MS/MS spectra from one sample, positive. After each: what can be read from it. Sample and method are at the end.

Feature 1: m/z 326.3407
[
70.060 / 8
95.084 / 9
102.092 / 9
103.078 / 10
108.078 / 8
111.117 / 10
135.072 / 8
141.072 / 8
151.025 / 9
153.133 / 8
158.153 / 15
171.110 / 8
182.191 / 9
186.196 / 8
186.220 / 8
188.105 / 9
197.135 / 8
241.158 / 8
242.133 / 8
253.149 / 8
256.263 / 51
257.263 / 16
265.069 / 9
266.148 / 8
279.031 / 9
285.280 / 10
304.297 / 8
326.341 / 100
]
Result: Best ion formula, uncertain: C21H44NO+. tR 9.3 min.

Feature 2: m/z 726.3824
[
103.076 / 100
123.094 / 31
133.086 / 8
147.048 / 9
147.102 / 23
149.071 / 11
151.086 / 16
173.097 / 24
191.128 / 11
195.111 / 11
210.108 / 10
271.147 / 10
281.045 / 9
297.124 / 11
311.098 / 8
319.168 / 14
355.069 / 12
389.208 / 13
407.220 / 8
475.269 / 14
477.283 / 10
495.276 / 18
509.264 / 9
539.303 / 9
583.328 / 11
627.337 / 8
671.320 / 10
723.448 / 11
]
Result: Small ions: 123.094 C7H11N2+. Formula candidates: C31H52N9O11+ (96% of fragment height). tR 9.4 min.

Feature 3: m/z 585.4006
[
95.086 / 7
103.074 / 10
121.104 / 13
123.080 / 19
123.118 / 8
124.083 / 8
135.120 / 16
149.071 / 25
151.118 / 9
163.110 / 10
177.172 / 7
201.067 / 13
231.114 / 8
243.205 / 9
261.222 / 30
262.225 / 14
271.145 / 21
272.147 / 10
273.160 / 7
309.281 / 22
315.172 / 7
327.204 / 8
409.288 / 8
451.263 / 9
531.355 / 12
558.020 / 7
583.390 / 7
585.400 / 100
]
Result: Small ions: 123.118 C9H15+, 95.086 C7H11+. tR 9.5 min.

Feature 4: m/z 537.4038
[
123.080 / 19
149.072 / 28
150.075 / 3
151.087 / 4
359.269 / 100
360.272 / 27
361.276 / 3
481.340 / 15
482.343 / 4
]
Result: Precursor loses C4H8 to 481.340. Formula candidates: C34H53N2O3+ (87% of fragment height). tR 9.5 min.

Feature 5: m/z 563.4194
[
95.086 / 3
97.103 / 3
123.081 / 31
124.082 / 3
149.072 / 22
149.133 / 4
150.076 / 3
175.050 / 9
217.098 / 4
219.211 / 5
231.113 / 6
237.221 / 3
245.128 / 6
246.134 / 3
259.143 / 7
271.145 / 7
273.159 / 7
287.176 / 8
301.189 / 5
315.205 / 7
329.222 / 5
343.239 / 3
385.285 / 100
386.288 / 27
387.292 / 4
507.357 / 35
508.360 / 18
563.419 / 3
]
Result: Precursor loses C4H8 to 507.357. Formula candidates: C36H55N2O3+ (94% of fragment height). tR 9.6 min.

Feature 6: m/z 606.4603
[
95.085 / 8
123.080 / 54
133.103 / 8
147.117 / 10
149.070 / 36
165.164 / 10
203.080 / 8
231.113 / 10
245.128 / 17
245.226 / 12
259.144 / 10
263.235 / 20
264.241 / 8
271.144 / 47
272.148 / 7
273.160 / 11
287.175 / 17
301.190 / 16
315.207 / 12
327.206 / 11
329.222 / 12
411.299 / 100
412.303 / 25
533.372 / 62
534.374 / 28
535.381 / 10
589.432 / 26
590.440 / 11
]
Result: Precursor loses NH3 to 589.432. Formula candidates: C38H60N3O3+ (100% of fragment height). tR 9.7 min.

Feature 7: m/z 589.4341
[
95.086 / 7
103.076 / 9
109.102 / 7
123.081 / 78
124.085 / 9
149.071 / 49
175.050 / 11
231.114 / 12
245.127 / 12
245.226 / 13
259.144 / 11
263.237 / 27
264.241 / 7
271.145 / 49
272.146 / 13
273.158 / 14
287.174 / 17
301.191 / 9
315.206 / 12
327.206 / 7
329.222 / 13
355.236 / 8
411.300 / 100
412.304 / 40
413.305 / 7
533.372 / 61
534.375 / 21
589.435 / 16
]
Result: Precursor loses C4H8 to 533.372. Small ions: 109.102 C8H13+. tR 9.7 min.

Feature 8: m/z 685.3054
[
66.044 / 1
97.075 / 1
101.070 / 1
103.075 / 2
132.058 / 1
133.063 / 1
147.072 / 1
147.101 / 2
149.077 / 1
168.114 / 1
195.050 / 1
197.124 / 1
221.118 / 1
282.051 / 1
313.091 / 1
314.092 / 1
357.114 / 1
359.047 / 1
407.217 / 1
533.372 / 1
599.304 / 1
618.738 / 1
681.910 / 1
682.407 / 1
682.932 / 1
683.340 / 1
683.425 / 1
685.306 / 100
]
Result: Precursor loses C3H2O3 to 599.304. Small ions: 101.070 C4H9N2O+. tR 9.7 min.

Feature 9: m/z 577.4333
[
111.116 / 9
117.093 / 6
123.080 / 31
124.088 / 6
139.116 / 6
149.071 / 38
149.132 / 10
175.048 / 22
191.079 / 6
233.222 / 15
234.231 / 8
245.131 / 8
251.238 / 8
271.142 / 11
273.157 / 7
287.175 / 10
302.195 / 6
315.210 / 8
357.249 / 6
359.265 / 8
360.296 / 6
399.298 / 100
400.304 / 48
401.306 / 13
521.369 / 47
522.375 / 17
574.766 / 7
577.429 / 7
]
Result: Precursor loses C4H8 to 521.369. Small ions: 111.116 C8H15+. tR 9.8 min.

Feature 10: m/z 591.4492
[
97.099 / 3
123.080 / 42 C8H11O+
124.084 / 6
149.071 / 18 C8H9N2O+
150.077 / 5
175.051 / 8 C9H7N2O2+
231.112 / 4
245.127 / 6 C14H17N2O2+
259.142 / 4 C15H19N2O2+
271.143 / 6 C16H19N2O2+
272.141 / 3
273.158 / 6 C16H21N2O2+
287.175 / 4
301.191 / 4
315.206 / 3
329.221 / 4 C20H29N2O2+
343.236 / 5 C21H31N2O2+
357.252 / 3
371.268 / 3
399.296 / 4
413.315 / 100 C26H41N2O2+
414.318 / 32
415.321 / 5
535.387 / 49 C34H51N2O3+ (loss of C4H8)
536.390 / 23
537.391 / 3
553.395 / 5
591.449 / 8 C38H59N2O3+ (precursor)
]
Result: Ion C38H59N2O3+, likely [M+H]+ of C38H58N2O3; structure open. Estimated probability 0.75. tR 9.8 min.

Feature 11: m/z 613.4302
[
97.064 / 1
103.077 / 1 C5H11O2+
123.080 / 1
413.313 / 1
414.319 / 1
415.324 / 1
435.294 / 1
537.395 / 1
593.455 / 1
611.415 / 5
613.431 / 100 C38H58N2NaO3+ (precursor)
]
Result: Best ion formula, uncertain: C38H58N2NaO3+. This ion alone may not settle the call. Estimated probability 0.74. tR 9.9 min.

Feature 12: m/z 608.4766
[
93.069 / 5 C7H9+
121.065 / 4
123.081 / 45 C8H11O+
135.118 / 4
137.131 / 4
149.069 / 13
175.049 / 5 C9H7N2O2+
175.089 / 3
231.113 / 3
245.129 / 4 C14H17N2O2+
259.145 / 5 C15H19N2O2+
265.251 / 5 C18H33O+
271.145 / 7 C16H19N2O2+
287.176 / 4 C17H23N2O2+
315.205 / 4
329.222 / 3
357.256 / 3
385.282 / 4
413.316 / 100 C26H41N2O2+
414.319 / 31
415.319 / 5
423.264 / 3
535.387 / 71 C34H51N2O3+ (loss of C4H11N)
536.390 / 23
537.393 / 5
591.450 / 28 C38H59N2O3+ (loss of NH3)
592.456 / 13
593.459 / 5
]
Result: Best ion formula, uncertain: C38H62N3O3+. This ion alone may not settle the call. Estimated probability 0.69. tR 9.9 min.

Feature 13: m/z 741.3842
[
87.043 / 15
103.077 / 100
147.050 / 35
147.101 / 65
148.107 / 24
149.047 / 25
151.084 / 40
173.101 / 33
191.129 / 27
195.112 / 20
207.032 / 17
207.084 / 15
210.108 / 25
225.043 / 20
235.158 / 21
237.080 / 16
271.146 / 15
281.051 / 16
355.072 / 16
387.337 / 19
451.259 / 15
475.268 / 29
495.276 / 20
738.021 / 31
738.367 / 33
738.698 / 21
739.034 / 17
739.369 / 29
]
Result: Small ions: 87.043 C4H7O2+. tR 10.0 min.

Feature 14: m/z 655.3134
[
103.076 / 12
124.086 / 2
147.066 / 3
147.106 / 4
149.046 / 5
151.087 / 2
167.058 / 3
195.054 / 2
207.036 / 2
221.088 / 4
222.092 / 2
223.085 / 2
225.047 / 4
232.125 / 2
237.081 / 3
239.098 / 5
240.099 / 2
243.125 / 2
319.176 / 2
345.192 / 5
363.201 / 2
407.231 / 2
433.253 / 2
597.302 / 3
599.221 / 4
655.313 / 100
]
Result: Formula candidates: C40H44N2NaO5+ (95% of fragment height). tR 10.1 min.

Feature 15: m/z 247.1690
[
83.065 / 9
87.047 / 15
95.085 / 8 C7H11+
100.077 / 11
101.061 / 28 C5H9O2+
102.066 / 14
106.090 / 9
107.063 / 19
110.948 / 10
124.011 / 8
124.089 / 100
125.092 / 20
130.085 / 42
147.090 / 15
148.089 / 32
150.058 / 9
165.119 / 10
165.144 / 9
166.127 / 9
174.063 / 13
176.120 / 11
177.096 / 10
186.112 / 10
188.104 / 8
206.149 / 8
213.100 / 13
217.142 / 11
230.142 / 10
]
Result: Best ion formula, uncertain: C16H23O2+. Estimated probability 0.59. tR 10.3 min.

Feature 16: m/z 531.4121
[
77.011 / 2
85.101 / 4 C6H13+
89.005 / 3
90.037 / 3
101.010 / 5
101.046 / 3
105.002 / 100 C3H5O2S+
105.022 / 3
106.004 / 7
106.999 / 10 C2H3O5+
111.120 / 4
120.021 / 3
123.013 / 7 C3H7O3S+
125.134 / 3
159.013 / 3
177.024 / 10
196.053 / 3
241.219 / 3
255.179 / 4
273.195 / 6
291.201 / 7 C15H31O3S+
345.212 / 27 C18H33O4S+
346.216 / 5
365.173 / 3
365.230 / 4
418.256 / 3
529.392 / 3
531.405 / 5 C30H59O5S+ (precursor)
]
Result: [M+H]+ of C30H58O5S; probably CCCCCCCCCCCCOC(=O)CCSCCC(=O)OCCCCCCC(O)CCCCC or a near isomer. Likely class: Carboxylic acids and derivatives. Estimated probability 0.83. tR 10.3 min.
Possible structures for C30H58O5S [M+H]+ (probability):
14% Didodecyl 3,3'-sulphinylbispropionate, CCCCCCCCCCCCOC(=O)CC[S+]([O-])CCC(=O)OCCCCCCCCCCCC
11% CCCCCCCCCCCCOC(=O)CCSCC(O)C(=O)OCCCCCCCCCCCC
6% CCCCCCCCCCCCOC(=O)CCSCCC(=O)OCCCCCCCCCCCCO (in silico)
4% CCCCCCCCCCCCOC(=O)CCSCCC(OCCCCCCCCCCCC)=[O+][O-]
4% CCCCCCCCCCCCOC(=O)CCSCCC(=O)OCCCCCCC(O)CCCCC
61% none of these

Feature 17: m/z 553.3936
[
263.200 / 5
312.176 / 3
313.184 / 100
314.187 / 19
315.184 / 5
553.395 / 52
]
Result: Ion C30H58NaO5S+, likely [M+Na]+ of C30H58O5S; structure open. Estimated probability 0.71. tR 10.3 min.
Possible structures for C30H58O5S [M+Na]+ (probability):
37% Didodecyl 3,3'-sulphinylbispropionate, CCCCCCCCCCCCOC(=O)CC[S+]([O-])CCC(=O)OCCCCCCCCCCCC
63% none of these

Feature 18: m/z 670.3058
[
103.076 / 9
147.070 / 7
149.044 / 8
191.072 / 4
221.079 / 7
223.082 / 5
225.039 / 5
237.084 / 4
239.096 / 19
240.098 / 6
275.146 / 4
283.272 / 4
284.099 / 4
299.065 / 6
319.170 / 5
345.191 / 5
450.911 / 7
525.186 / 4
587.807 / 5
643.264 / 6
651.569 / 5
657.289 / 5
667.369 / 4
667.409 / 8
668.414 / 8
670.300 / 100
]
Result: Formula candidates: C32H48NO14+ (66% of fragment height). tR 10.7 min.

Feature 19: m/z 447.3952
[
82.990 / 100 H4O3P+
85.102 / 31 C6H13+
101.003 / 8
123.117 / 11 C9H15+
135.082 / 12
150.134 / 7
151.150 / 8 C11H19+
161.130 / 7
163.080 / 15
163.107 / 14
165.092 / 29
173.129 / 8
181.085 / 9
186.217 / 8
205.120 / 7
214.214 / 9
225.176 / 8
255.207 / 7
265.199 / 7
275.239 / 7
294.207 / 8
389.211 / 7
429.365 / 12
431.291 / 9
437.968 / 7
444.470 / 13
445.274 / 8
445.310 / 9
]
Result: Best ion formula, uncertain: C26H56O3P+. Estimated probability 0.58. tR 10.9 min.
Possible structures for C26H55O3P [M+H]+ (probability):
38% ditridecyl hydrogen phosphite, CCCCCCCCCCCCCOP(O)OCCCCCCCCCCCCC
5% didodecyl ethyl phosphite, CCCCCCCCCCCCOP(OCC)OCCCCCCCCCCCC
57% none of these

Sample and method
Mass spectrometer: maXis
This injection: run type: blank; method: C18 reversed phase, positive mode, LC-MS/MS, maXis Impact
Data set: Swab background analysis of catchall buccal swabs
Repository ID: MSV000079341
